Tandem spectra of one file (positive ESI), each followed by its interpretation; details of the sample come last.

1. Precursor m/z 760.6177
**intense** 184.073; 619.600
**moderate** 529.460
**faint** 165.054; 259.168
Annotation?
Ion formula probably C43H87NO7P+. Class: Glycerophospholipids. Observed at 505 s.
Assigned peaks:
184.073 C5H15NO4P+
259.168 C17H23O2+
619.600 C41H79O3+

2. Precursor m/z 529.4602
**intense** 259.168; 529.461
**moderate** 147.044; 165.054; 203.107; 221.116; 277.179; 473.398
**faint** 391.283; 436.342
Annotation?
[M+H]+ of C35H60O3; a weak lead is CCCCCCCCCCCCCCCCCCOC(=O)C=Cc1cc(C(C)(C)C)c(O)c(C(C)(C)C)c1 or something close to it. Observed at 504 s.
Chance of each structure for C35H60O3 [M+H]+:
0.68 CCCCCCCCCCCCCCCCCCOC(=O)C=Cc1cc(C(C)(C)C)c(O)c(C(C)(C)C)c1
0.32 something else
Assigned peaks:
147.044 C9H7O2+
165.054 C9H9O3+
203.107 C13H15O2+
221.116 C13H17O3+
259.168 C17H23O2+
277.179 C17H25O3+
473.398 C31H53O3+ (loss of C4H8)
529.461 C35H61O3+ (precursor)

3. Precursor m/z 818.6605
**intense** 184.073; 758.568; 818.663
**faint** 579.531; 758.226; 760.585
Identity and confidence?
Composition C46H93NO8P+; not identified further. Observed at 513 s.

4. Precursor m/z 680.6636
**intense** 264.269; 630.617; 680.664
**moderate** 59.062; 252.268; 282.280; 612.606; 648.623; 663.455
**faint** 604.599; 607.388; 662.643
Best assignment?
Tentative formulas, best first: C42H86N3O3+ (61% of fragment height). Top candidate: [M+H]+ of C42H85N3O3. Under C42H86N3O3+: fragment formulas: 282.280 C18H36NO+, 264.269 C18H34N+, 252.268 C17H34N+. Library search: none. Observed at 510 s.

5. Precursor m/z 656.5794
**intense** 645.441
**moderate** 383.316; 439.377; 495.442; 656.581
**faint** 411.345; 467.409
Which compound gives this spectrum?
Composition C39H78NO6+; not identified further. Some main peaks are unassigned, so the spectrum may be mixed. Observed at 527 s.

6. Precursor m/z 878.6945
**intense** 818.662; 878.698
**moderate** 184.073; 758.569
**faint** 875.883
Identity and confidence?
Ion formula probably C52H97NO7P+. A better scan would help confirm this. Observed at 513 s.

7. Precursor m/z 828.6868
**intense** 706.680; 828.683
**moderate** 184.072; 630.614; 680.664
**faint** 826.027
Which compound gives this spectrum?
Ion formula probably C48H95NO7P+. A better scan would help confirm this. Observed at 510 s.
Assigned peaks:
184.072 C9H12O4+•
828.683 C48H95NO7P+ (precursor)

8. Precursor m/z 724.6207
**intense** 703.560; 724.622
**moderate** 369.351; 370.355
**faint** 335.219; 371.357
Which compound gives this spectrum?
Ion formula probably C47H82NO4+. A better scan would help confirm this. Observed at 530 s.

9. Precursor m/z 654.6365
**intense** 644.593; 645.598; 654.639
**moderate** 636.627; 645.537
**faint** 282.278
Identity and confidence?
Reads as inorganic or metal-containing ion. Observed at 512 s.

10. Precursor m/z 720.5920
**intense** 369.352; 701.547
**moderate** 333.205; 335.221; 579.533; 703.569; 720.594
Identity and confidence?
Ion formula probably C47H78NO4+. Some main peaks are unassigned, so the spectrum may be mixed. Observed at 533 s.

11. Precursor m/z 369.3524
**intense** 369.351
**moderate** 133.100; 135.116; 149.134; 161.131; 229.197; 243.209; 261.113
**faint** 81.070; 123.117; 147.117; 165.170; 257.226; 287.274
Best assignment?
Composition C27H45+; not identified further. A better scan would help confirm this. Observed at 519 s.

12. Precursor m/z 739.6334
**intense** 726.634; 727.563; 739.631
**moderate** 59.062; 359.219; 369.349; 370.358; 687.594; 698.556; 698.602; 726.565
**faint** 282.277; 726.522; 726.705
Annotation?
Ion formula probably C47H83N2O4+. Another ion of the same compound would help confirm this. Observed at 518 s.

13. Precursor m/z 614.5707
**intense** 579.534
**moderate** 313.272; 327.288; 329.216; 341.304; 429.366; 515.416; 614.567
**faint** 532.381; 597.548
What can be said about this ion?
Ion formula probably C37H76NO5+. Observed at 509 s.
Assigned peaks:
313.272 C19H37O3+
327.288 C20H39O3+
341.304 C21H41O3+
579.534 C37H71O4+ (loss of H2O + NH3)
597.548 C37H73O5+ (loss of NH3)
614.567 C37H76NO5+ (precursor)

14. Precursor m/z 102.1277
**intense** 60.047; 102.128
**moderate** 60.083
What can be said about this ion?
Ion formula probably C6H16N+. Possibly formed in the source. Observed at 516 s.

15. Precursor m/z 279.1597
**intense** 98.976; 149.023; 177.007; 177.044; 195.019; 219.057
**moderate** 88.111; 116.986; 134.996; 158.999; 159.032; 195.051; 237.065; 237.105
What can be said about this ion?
C16H23O4+; most likely C16H22O4 as [M+H]+. No structure assigned. Some main peaks are unassigned, so the spectrum may be mixed. Observed at 514 s.

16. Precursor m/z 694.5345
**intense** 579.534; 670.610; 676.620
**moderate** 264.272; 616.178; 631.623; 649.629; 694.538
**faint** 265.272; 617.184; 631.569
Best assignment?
Reads as inorganic or metal-containing ion. Observed at 513 s.

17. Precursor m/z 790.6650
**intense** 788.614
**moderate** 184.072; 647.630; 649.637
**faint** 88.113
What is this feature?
Ion formula probably C45H93NO7P+. Observed at 530 s.

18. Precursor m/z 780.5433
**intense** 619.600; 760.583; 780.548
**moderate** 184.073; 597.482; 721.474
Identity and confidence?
Composition C42H80NNaO8P+; not identified further. Observed at 505 s.

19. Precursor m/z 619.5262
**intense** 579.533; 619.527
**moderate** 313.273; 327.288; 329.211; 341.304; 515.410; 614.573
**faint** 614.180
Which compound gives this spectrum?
Ion formula probably C37H72NaO5+. Observed at 509 s.
Assigned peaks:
313.273 C19H37O3+
327.288 C20H39O3+
341.304 C21H41O3+
619.527 C37H72NaO5+ (precursor)

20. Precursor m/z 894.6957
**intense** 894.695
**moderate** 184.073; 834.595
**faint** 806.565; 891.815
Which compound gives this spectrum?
Ion formula probably C52H97NO8P+. Observed at 521 s.
Assigned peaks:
184.073 C5H15NO4P+
894.695 C52H97NO8P+ (precursor)

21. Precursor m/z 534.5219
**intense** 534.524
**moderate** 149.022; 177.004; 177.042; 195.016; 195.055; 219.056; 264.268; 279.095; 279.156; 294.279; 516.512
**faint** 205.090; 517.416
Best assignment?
Composition C35H68NO2+; not identified further. A better scan would help confirm this. Observed at 514 s.

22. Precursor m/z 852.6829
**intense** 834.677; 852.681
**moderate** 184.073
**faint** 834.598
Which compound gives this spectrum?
C50H95NO7P+; most likely C50H94NO7P as [M+H]+. No structure assigned. A better scan would help confirm this. Observed at 507 s.
Assigned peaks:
184.073 C5H15NO4P+
834.677 C50H93NO6P+ (loss of H2O)
852.681 C50H95NO7P+ (precursor)

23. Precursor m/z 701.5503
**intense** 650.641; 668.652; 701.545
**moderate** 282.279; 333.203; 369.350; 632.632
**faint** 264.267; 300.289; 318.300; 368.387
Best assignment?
Ion formula probably C45H74NaO4+. Another ion of the same compound would help confirm this. Some main peaks are unassigned, so the spectrum may be mixed. Observed at 523 s.

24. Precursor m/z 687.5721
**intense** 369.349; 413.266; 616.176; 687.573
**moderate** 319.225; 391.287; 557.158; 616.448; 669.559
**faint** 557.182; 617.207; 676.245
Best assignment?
Ion formula probably C47H75O3+. A better scan would help confirm this. Some main peaks are unassigned, so the spectrum may be mixed. Observed at 517 s.

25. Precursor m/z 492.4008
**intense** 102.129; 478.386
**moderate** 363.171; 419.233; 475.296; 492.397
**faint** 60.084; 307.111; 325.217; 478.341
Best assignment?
Ion formula probably C30H54NO4+. A better scan would help confirm this. Observed at 512 s.

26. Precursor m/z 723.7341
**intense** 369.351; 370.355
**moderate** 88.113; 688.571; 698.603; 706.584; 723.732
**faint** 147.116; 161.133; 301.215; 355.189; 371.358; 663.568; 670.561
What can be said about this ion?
By mass alone: 88.113 C5H14N+. Tentative formulas, best first: C46H95N2O3+ (59% of fragment height). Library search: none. Observed at 528 s.

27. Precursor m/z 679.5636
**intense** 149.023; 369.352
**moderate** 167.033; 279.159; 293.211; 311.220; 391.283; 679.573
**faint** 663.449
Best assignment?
Ion formula probably C45H75O4+. Another ion of the same compound would help confirm this. Observed at 532 s.
Assigned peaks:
149.023 C8H5O3+
279.159 C16H23O4+
293.211 C18H29O3+
311.220 C18H31O4+
369.352 C27H45+
391.283 C24H39O4+
679.573 C45H75O4+ (precursor)

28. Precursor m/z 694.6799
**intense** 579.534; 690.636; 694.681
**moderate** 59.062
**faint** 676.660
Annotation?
Reads as inorganic or metal-containing ion. Observed at 525 s.

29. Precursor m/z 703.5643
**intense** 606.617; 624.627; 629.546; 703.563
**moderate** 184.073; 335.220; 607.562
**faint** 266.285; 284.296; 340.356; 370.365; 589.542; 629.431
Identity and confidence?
Ion formula probably C45H76NaO4+. A better scan would help confirm this. Observed at 520 s.

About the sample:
Sample origin: Mus musculus
Time: 10 months
Treatment: maternal control diet, no BPA
Material: plasma
Project: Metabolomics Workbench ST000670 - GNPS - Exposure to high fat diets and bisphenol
